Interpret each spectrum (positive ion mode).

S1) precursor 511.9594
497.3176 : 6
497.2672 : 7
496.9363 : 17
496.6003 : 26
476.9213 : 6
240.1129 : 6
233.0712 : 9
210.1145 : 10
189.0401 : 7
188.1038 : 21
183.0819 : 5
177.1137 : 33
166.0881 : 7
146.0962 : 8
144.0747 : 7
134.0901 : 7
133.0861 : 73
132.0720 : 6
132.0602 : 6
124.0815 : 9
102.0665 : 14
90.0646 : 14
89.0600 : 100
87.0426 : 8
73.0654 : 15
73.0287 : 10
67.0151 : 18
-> No annotation. tR 731 s.

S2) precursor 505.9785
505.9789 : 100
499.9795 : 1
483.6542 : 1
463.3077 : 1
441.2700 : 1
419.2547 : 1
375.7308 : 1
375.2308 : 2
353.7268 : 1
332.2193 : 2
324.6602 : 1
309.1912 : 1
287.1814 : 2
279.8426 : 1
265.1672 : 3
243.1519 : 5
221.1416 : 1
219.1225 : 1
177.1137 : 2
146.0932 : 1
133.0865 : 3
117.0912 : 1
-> Unassigned. tR 739 s.

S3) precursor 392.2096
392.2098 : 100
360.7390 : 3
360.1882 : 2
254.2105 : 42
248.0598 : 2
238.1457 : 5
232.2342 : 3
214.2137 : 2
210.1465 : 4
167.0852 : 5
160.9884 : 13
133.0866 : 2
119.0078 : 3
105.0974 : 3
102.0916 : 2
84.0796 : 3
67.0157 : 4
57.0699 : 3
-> Unknown. tR 755 s.

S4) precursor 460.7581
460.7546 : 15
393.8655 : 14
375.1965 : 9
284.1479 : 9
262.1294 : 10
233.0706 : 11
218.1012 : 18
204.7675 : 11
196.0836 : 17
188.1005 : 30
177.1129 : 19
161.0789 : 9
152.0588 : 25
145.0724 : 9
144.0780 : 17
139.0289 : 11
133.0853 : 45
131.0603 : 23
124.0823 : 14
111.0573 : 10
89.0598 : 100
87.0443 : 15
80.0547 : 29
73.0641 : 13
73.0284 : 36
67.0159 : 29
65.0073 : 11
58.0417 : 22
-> No confident match or formula. tR 759 s.

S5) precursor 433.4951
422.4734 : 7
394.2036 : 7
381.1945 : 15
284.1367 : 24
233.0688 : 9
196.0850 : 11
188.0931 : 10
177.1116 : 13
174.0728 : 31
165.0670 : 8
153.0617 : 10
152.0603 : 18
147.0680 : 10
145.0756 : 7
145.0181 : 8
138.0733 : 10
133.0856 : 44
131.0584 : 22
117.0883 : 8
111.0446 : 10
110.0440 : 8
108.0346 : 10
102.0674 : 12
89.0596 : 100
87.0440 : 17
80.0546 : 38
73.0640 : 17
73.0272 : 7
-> Unassigned. tR 750 s.

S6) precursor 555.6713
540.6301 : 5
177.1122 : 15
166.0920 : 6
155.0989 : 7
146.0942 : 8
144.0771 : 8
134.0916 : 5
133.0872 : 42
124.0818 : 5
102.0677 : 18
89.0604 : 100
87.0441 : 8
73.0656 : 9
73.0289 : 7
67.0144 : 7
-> Unknown. tR 747 s.

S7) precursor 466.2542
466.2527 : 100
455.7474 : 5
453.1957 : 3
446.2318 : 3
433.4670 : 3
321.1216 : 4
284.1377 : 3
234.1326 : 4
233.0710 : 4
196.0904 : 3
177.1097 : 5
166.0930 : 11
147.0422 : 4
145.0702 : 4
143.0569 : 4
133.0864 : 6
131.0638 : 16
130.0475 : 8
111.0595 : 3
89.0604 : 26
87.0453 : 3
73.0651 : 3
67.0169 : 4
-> Unassigned. tR 758 s.

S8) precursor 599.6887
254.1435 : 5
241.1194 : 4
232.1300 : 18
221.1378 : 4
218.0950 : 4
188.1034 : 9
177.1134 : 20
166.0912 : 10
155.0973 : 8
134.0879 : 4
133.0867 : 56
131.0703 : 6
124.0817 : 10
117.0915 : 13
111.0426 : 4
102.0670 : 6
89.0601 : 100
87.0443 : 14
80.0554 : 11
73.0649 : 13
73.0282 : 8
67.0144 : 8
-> No annotation. tR 757 s.

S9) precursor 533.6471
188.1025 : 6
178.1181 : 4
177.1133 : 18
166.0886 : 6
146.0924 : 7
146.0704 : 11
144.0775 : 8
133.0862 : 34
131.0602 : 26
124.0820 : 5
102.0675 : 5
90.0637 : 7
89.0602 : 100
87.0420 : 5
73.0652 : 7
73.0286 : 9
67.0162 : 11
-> Not annotated. tR 737 s.

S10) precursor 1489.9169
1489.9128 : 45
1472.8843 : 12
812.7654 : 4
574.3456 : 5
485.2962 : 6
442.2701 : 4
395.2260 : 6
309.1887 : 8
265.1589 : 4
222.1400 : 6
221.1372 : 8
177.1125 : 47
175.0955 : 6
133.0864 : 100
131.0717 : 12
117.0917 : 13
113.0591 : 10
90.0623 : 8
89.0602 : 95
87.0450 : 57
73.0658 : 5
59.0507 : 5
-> Mass differences fit NH3 to 1472.8843. tR 731 s.

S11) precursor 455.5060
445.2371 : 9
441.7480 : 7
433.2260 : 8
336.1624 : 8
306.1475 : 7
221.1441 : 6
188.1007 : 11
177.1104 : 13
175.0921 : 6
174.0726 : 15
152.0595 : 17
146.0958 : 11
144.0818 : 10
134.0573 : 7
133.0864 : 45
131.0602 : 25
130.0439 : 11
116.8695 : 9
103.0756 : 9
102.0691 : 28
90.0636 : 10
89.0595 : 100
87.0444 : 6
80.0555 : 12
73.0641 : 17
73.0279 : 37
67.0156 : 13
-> No confident match or formula. tR 756 s.

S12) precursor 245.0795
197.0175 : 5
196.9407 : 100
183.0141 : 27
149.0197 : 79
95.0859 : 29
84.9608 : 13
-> Best ion formula, uncertain: C12H14NaO4+. Some main peaks are unassigned, so the spectrum may be mixed. tR 751 s.

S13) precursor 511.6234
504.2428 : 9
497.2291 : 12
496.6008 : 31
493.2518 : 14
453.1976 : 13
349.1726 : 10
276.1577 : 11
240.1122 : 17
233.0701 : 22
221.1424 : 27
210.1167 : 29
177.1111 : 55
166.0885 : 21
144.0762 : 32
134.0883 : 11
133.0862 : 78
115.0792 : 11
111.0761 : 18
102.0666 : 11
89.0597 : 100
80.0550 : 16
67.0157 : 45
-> No confident match or formula. tR 731 s.

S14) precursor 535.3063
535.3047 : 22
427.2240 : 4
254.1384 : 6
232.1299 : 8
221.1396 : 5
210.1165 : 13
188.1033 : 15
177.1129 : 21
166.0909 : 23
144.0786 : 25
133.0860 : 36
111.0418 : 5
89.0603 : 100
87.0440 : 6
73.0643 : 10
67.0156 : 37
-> Unknown. tR 737 s.

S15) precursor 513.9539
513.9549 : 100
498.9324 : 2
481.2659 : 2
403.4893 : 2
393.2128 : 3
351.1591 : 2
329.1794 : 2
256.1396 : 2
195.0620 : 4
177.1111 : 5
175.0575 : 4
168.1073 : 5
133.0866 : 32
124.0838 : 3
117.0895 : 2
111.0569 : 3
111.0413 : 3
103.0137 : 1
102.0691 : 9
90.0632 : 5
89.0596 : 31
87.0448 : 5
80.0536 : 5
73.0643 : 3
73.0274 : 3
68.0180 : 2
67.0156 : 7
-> No confident match or formula. tR 731 s.

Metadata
Species: Mus musculus
Mass spectrometer: 6545 Q-TOF LC/MS
Latitude and longitude as deposited: 40.00 N, 83.02 W
Extract: chloroform-methanol-water (1:3:1)
Material: bronchoalveolar lavage fluid
Health: healthy
Treatment: untreated
Title: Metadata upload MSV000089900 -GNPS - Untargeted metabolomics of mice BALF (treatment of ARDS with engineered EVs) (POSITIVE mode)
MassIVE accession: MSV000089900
